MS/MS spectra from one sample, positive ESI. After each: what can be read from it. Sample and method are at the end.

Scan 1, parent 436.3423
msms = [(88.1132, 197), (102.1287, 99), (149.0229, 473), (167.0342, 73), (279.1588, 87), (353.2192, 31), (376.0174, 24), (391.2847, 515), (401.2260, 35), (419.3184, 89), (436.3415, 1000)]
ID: Neutral losses: NH3 to 419.3184, C2H7N to 391.2847. By mass alone: 102.1287 C6H16N+, 88.1132 C5H14N+. Elutes at 12.8 min.

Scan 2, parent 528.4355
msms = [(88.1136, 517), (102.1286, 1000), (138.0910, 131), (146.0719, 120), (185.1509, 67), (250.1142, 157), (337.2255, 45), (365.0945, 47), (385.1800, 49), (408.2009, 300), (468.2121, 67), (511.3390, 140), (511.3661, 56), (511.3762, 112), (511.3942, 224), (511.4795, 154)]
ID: By mass alone: 102.1286 C6H16N+, 88.1136 C5H14N+. Elutes at 13.7 min.

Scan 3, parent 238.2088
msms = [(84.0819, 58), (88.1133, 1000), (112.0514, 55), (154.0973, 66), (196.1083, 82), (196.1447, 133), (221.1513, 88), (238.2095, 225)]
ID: Unassigned. Elutes at 12.7 min.

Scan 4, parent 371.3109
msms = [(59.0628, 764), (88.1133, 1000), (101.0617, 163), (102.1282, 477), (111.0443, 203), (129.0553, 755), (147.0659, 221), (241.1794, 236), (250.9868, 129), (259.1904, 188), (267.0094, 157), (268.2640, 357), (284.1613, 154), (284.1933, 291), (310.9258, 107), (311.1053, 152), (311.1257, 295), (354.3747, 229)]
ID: By mass alone: 102.1282 C6H16N+, 88.1133 C5H14N+. Elutes at 14.2 min.

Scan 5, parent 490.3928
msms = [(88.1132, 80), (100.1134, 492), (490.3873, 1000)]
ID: Likely formula C30H51NO4 ([M+H]+, ion C30H52NO4+). Estimated probability 0.87. Elutes at 19.2 min.
Peak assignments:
88.1132: C5H14N+
100.1134: C6H14N+
490.3873: C30H52NO4+ precursor

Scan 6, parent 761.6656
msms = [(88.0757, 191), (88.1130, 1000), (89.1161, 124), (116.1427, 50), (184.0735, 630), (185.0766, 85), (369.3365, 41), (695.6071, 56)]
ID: By mass alone: 88.1130 C5H14N+, 88.0757 C4H10NO+. Elutes at 10.6 min.

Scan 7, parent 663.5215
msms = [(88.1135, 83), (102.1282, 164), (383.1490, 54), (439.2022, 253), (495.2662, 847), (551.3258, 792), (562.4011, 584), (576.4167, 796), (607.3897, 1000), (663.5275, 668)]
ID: By mass alone: 102.1282 C6H16N+, 88.1135 C5H14N+. Elutes at 14.2 min.

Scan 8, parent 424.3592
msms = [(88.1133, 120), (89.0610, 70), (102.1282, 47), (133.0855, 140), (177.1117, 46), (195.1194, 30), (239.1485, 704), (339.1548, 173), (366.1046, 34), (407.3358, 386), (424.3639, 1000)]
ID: Neutral losses: NH3 to 407.3358. By mass alone: 102.1282 C6H16N+, 89.0610 C4H9O2+, 88.1133 C5H14N+. Elutes at 14.3 min.

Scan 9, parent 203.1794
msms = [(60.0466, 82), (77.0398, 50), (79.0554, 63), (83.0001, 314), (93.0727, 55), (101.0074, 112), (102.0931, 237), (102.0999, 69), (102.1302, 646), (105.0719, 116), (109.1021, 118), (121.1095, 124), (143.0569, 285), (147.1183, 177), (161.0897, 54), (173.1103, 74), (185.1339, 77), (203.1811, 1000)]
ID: Neutral losses: C4H8 to 147.1183. By mass alone: 147.1183 C11H15+, 109.1021 C8H13+, 79.0554 C6H7+, 77.0398 C6H5+. Elutes at 10.9 min.

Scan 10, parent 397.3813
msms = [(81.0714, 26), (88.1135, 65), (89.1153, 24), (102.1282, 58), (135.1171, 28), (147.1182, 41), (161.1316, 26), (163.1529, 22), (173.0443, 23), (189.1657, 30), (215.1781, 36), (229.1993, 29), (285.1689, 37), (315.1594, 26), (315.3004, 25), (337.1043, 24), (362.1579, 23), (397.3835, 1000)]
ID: By mass alone: 147.1182 C11H15+, 135.1171 C10H15+, 102.1282 C6H16N+, 88.1135 C5H14N+, 81.0714 C6H9+. Elutes at 11.3 min.

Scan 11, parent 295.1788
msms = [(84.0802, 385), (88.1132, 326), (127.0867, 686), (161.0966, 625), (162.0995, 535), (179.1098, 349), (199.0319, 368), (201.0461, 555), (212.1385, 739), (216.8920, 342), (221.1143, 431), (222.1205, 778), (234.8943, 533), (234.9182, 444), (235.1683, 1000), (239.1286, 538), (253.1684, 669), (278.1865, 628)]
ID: Neutral losses: C2H2O to 253.1684. By mass alone: 88.1132 C5H14N+, 84.0802 C5H10N+. Elutes at 19.6 min.

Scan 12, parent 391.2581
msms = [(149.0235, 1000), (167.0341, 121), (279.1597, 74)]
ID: Tentative formulas, best first: C22H35N2O4+ (87% of fragment height). Elutes at 12.6 min.

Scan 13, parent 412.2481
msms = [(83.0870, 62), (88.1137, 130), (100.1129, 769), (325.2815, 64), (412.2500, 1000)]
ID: Tentative formulas, best first: C25H34NO4+ (48% of fragment height). The first would be C25H33NO4 as [M+H]+. Assuming C25H34NO4+: fragments: 100.1129 C6H14N+, 83.0870 C6H11+. Elutes at 20.0 min.

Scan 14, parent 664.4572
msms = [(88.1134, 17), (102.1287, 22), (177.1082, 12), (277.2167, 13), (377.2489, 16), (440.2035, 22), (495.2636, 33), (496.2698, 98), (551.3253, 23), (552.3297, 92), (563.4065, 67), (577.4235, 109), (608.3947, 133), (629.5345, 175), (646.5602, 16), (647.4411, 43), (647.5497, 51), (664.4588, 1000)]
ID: Neutral losses: C4H8 to 608.3947. By mass alone: 102.1287 C6H16N+, 88.1134 C5H14N+. Elutes at 17.4 min.

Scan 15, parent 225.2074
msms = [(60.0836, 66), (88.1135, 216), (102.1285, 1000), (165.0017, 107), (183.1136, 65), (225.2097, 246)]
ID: Tentative formulas, best first: C12H25N4+ (34% of fragment height). By mass alone: 102.1285 C6H16N+, 88.1135 C5H14N+. Elutes at 14.4 min.

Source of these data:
Sample origin: Rattus norvegicus
Strain: low capacity runner (LCR)
Method: RP LC-QTOF
Sex: Male
Treatment: untrained control
Time: 4 week of age
Material: plasma
Study: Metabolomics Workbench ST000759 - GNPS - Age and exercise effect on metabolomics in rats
